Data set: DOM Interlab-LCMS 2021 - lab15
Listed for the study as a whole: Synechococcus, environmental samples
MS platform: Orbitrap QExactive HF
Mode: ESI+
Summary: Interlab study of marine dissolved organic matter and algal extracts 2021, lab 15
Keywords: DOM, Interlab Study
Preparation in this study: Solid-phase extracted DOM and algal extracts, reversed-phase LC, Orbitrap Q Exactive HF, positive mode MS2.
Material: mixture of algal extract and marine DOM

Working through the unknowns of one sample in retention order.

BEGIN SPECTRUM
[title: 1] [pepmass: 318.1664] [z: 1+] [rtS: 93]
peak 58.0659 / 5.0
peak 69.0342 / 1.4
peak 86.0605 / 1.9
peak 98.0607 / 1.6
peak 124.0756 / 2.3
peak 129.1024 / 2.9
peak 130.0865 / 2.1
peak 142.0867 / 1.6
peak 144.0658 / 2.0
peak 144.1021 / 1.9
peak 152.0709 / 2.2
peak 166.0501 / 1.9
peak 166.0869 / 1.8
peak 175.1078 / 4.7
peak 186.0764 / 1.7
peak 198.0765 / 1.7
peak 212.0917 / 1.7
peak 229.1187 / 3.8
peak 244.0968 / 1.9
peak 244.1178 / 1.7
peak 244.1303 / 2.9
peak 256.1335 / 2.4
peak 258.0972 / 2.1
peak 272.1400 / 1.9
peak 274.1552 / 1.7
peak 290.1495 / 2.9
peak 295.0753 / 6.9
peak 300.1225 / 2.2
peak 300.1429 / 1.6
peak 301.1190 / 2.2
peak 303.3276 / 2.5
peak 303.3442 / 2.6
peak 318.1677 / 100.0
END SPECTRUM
Fragments with one fitting formula: 166.0869 C9H12NO2+, 152.0709 C8H10NO2+, 144.1021 C7H14NO2+, 144.0658 C6H10NO3+, 142.0867 C7H12NO2+, 130.0865 C6H12NO2+, 129.1024 C6H13N2O+, 124.0756 C7H10NO+, 98.0607 C5H8NO+, 86.0605 C4H8NO+, 69.0342 C4H5O+.

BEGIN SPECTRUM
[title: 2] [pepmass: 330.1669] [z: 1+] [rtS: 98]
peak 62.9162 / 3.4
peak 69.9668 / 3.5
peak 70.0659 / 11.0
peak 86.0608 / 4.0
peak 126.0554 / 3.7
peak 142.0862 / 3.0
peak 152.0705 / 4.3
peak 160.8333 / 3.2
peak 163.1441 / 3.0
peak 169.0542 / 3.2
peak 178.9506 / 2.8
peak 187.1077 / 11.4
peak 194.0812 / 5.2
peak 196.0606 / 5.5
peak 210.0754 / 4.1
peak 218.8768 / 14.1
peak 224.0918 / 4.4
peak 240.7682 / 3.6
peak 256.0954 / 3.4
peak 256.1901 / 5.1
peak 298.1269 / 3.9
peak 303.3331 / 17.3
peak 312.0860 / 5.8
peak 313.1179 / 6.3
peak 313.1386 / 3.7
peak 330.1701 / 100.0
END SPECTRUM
Fragments with one fitting formula: 163.1441 C7H19N2O2+, 126.0554 C6H8NO2+, 86.0608 C4H8NO+, 70.0659 C4H8N+.

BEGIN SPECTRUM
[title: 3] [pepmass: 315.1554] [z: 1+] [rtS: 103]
peak 83.0496 / 0.7 = C5H7O+
peak 128.0706 / 0.8 = C6H10NO2+
peak 140.0703 / 1.2 = C7H10NO2+
peak 152.0705 / 1.0 = C8H10NO2+
peak 168.0653 / 1.2 = C8H10NO3+
peak 170.0811 / 0.7 = C8H12NO3+
peak 183.0764 / 0.9 = C8H11N2O3+
peak 198.0759 / 0.6 = C9H12NO4+
peak 207.1123 / 1.0 = C11H15N2O2+
peak 212.0912 / 1.1 = C10H14NO4+
peak 213.0855 / 0.6
peak 223.1079 / 0.7 = C11H15N2O3+
peak 225.0906 / 0.7
peak 226.0695 / 0.6
peak 227.1025 / 5.1 = C10H15N2O4+
peak 240.0858 / 0.9
peak 240.1099 / 1.4
peak 241.0841 / 0.7
peak 241.1192 / 0.9 = C11H17N2O4+
peak 251.0994 / 0.6
peak 255.1327 / 1.2
peak 255.8908 / 0.6
peak 265.1168 / 1.0
peak 267.1330 / 1.8
peak 268.1045 / 0.6
peak 269.1145 / 1.2 = C12H17N2O5+
peak 271.0923 / 3.8 = C11H15N2O6+
peak 271.1302 / 0.6 = C12H19N2O5+
peak 272.0587 / 1.0
peak 283.1282 / 2.0
peak 287.1039 / 1.1
peak 297.1257 / 0.8
peak 297.1438 / 1.9
peak 300.1311 / 3.7 = C13H20N2O6+•
peak 303.3358 / 2.2
peak 315.1539 / 100.0 = C14H23N2O6+ precursor
END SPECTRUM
Likely formula C14H22N2O6 ([M+H]+, ion C14H23N2O6+). Likely class: Carboxylic acids and derivatives. (p = 0.82)
